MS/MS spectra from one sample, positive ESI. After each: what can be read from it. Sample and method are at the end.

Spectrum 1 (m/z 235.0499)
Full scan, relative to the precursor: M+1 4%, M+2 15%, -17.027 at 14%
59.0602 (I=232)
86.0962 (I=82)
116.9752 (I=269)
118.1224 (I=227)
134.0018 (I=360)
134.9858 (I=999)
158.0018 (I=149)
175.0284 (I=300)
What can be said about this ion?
Neutral losses: C2H4O2 to 175.0284. Fragments with one fitting formula: 59.0602 C2H7N2+. Candidate ion formulas, none certain: C6H11N4O4S+, score 0.17. Eluted at 7.6 min. Energy setting: 35.

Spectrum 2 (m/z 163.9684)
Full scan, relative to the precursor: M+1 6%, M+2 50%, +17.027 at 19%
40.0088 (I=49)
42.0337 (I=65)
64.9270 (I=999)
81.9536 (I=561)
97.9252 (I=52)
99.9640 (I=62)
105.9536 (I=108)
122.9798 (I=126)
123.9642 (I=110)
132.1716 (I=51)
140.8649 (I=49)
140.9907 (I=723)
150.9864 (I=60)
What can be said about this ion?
Reads as inorganic or metal-containing ion. Eluted at 7.6 min. Energy setting: 35.

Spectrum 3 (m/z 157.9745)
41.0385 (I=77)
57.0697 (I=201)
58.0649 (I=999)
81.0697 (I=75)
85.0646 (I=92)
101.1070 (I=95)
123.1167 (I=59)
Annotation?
Unassigned. The spectrum may be mixed. Eluted at 7.6 min. Energy setting: 35.

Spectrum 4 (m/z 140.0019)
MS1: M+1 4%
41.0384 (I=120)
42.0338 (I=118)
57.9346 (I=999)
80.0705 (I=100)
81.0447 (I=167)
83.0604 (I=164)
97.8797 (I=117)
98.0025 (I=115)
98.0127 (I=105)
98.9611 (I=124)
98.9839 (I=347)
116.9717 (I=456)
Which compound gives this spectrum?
Reads as inorganic or metal-containing ion. Eluted at 7.6 min. Energy setting: 35.

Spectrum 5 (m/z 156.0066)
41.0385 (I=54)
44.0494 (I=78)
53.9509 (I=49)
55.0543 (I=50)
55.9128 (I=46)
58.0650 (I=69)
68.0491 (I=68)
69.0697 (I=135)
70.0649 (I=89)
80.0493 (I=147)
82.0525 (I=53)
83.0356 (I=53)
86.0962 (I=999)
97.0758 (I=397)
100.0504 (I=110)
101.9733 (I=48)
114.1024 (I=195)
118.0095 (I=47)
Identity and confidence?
Fragments with one fitting formula: 44.0494 C2H6N+. The spectrum may be mixed. Eluted at 7.6 min. Energy setting: 35.

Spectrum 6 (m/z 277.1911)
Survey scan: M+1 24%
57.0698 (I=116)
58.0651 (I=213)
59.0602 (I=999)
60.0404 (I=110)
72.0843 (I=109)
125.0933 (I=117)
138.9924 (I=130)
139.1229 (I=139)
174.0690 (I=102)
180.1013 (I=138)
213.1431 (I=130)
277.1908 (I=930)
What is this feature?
Candidate ion formulas, none certain: C16H25N2O2+, score 0.71. Top candidate: [M+H]+ of C16H24N2O2. If C16H25N2O2+: assigned ions: 180.1013 C10H14NO2+, 139.1229 C8H15N2+, 59.0602 C2H7N2+, 58.0651 C3H8N+, 57.0698 C4H9+. Eluted at 7.7 min. Energy setting: 35.

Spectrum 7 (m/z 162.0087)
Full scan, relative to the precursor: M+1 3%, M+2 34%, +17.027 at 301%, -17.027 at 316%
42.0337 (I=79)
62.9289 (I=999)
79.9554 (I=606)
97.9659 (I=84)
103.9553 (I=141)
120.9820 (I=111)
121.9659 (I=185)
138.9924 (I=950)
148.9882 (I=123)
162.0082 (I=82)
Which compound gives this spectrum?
Reads as inorganic or metal-containing ion. Eluted at 7.7 min. Energy setting: 35.

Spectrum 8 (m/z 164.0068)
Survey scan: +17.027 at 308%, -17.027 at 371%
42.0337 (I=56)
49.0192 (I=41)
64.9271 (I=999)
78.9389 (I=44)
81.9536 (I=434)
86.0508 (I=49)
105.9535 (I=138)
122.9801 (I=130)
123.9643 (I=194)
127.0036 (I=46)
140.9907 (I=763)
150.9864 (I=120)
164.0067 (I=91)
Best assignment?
Reads as inorganic or metal-containing ion. Eluted at 7.7 min. Energy setting: 35.

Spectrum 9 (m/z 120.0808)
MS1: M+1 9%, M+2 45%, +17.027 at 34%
65.0384 (I=166) [C5H5+ loss of C3H5N]
77.0385 (I=124) [C6H5+ loss of C2H5N]
86.0962 (I=127)
91.0541 (I=58) [C7H7+ loss of CH3N]
92.0492 (I=73) [C6H6N+ loss of C2H4]
95.0490 (I=260)
104.0485 (I=50) [C7H6N+ loss of CH4]
105.0573 (I=74) [C7H7N+•]
110.0599 (I=99)
120.0806 (I=999) [C8H10N+ (precursor)]
Which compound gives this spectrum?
Composition C8H10N+; not identified further. Eluted at 7.8 min. Energy setting: 35.

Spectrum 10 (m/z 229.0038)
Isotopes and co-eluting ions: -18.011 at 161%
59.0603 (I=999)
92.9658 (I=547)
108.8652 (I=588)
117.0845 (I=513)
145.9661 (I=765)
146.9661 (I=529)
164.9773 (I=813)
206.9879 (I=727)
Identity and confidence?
Reads as inorganic or metal-containing ion. Eluted at 7.9 min. Energy setting: 35.

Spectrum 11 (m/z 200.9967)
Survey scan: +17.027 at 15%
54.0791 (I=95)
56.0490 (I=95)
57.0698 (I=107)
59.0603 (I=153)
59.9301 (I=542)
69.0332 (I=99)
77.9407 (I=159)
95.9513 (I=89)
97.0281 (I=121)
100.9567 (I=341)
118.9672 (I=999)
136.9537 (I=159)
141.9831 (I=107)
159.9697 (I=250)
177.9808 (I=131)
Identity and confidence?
Reads as inorganic or metal-containing ion. Eluted at 7.9 min. Energy setting: 35.

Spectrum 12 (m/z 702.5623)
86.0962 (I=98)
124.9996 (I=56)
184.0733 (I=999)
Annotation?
[M+H]+ of SM 34:2;O2, C39H77N2O6P. The selected precursor is its M+1 isotope peak. Eluted at 8.1 min. Energy setting: 35.

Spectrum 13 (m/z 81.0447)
40.0180 (I=981) [C2H2N+ loss of C2H3N]
50.7253 (I=356)
50.8412 (I=214)
54.0336 (I=999) [C3H4N+ loss of HCN]
58.7664 (I=199)
What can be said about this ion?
Composition C4H5N2+; not identified further. Eluted at 8.1 min. Energy setting: 35.

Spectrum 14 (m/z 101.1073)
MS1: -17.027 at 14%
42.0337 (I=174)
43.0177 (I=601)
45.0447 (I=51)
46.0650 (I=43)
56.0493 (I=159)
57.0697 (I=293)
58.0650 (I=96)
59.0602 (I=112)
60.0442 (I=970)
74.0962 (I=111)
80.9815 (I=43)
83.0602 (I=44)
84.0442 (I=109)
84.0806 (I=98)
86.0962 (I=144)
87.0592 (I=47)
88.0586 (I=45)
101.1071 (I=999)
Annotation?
Likely formula C5H12N2 ([M+H]+, ion C5H13N2+). Eluted at 8.1 min. Energy setting: 35.

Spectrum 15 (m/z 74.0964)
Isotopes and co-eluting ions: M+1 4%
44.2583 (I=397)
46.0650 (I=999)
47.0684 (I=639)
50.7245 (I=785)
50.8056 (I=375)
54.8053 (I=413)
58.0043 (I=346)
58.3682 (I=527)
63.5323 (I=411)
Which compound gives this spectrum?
Composition C4H12N+; not identified further. May be an in-source fragment. Much of the strong signal is not assigned to this ion. Eluted at 8.3 min. Energy setting: 35.

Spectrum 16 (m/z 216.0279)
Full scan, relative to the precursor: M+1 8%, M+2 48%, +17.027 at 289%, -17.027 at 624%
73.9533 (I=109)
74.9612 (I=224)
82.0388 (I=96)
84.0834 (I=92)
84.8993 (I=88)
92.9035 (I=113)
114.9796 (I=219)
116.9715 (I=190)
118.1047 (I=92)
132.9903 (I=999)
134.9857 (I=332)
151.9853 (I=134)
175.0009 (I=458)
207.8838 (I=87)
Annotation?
Reads as inorganic or metal-containing ion. Eluted at 8.3 min. Energy setting: 35.

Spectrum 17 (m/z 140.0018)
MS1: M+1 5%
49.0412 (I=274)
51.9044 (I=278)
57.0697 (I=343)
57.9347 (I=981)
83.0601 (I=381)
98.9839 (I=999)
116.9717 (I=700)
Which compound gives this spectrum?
Reads as inorganic or metal-containing ion. Eluted at 8.3 min. Energy setting: 35.

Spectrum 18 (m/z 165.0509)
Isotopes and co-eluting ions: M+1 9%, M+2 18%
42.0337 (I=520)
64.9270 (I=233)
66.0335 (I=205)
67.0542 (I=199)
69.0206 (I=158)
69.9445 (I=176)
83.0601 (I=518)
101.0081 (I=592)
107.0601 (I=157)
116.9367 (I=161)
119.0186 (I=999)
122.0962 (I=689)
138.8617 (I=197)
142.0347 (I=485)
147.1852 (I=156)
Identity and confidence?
Fragments with one fitting formula: 67.0542 C5H7+. Eluted at 8.3 min. Energy setting: 35.

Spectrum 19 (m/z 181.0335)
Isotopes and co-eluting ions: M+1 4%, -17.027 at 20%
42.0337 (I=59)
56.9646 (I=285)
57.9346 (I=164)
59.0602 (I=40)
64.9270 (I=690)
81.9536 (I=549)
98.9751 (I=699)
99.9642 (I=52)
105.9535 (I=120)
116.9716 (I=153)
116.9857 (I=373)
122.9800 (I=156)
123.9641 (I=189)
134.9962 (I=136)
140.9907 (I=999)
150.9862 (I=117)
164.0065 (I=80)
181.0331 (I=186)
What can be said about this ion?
Reads as inorganic or metal-containing ion. Eluted at 8.3 min. Energy setting: 35.

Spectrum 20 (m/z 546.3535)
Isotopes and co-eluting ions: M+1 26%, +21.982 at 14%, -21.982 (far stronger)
86.0962 (I=195) [C5H12N+]
104.1068 (I=999) [C5H14NO+]
146.9816 (I=125) [C2H5NaO4P+]
184.0732 (I=341)
341.3048 (I=66) [C21H41O3+]
487.2791 (I=198) [C23H45NaO7P+ loss of C3H9N]
546.3530 (I=197) [C26H54NNaO7P+ (precursor)]
Annotation?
Likely formula C26H54NO7P ([M+Na]+, ion C26H54NNaO7P+). Eluted at 8.3 min. Energy setting: 35.

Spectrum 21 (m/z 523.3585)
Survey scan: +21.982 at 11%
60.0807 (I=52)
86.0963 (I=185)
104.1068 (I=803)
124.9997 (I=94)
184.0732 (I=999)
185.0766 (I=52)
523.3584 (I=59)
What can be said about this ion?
Composition C26H53NO7P+; not identified further. The selected precursor is its M+1 isotope peak. Eluted at 8.3 min. Energy setting: 35.

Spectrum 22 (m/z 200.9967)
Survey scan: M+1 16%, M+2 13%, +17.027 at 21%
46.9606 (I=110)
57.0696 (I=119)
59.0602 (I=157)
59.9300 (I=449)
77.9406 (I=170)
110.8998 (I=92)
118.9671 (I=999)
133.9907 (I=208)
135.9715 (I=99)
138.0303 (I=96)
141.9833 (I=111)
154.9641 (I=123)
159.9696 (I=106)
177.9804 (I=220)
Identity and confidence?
Reads as inorganic or metal-containing ion. Eluted at 8.3 min. Energy setting: 35.

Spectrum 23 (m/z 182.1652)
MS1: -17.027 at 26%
44.0494 (I=217) [C2H6N+ loss of C8H14N2]
56.9646 (I=109)
64.9271 (I=143)
81.9536 (I=78)
83.0601 (I=327) [C4H7N2+ loss of C6H13N]
94.9256 (I=77)
98.9750 (I=189)
99.9786 (I=76)
123.0913 (I=221) [C7H11N2+ loss of C3H9N]
136.9019 (I=60)
139.1227 (I=999) [C8H15N2+ loss of C2H5N]
140.9908 (I=98)
141.9942 (I=110)
182.1651 (I=445) [C10H20N3+ (precursor)]
Which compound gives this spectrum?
Best ion formula, uncertain: C10H20N3+. Eluted at 8.3 min. Energy setting: 35.

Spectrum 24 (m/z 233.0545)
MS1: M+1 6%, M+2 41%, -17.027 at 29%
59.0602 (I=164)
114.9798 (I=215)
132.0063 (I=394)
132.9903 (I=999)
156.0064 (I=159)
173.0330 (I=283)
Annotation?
Neutral losses: C2H4O2 to 173.0330. Fragments with one fitting formula: 59.0602 C2H7N2+. Eluted at 8.4 min. Energy setting: 35.

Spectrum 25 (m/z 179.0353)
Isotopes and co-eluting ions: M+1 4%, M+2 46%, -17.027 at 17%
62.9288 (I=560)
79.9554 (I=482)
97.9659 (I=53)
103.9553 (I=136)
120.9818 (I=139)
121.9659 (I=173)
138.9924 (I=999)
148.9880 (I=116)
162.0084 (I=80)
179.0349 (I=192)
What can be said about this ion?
Reads as inorganic or metal-containing ion. A better scan would help confirm this. Eluted at 8.4 min. Energy setting: 35.

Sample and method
Source: Homo sapiens
MS platform: Thermo Orbitrap Fusion Lumos Tribrid
Run details: health: leukemia, short-term responder to CD19 CAR T therapy; treatment: rapamycin (mTOR inhibitor); method: HILIC positive mode; material: CAR-T cells; outcome: Short term responders
Title: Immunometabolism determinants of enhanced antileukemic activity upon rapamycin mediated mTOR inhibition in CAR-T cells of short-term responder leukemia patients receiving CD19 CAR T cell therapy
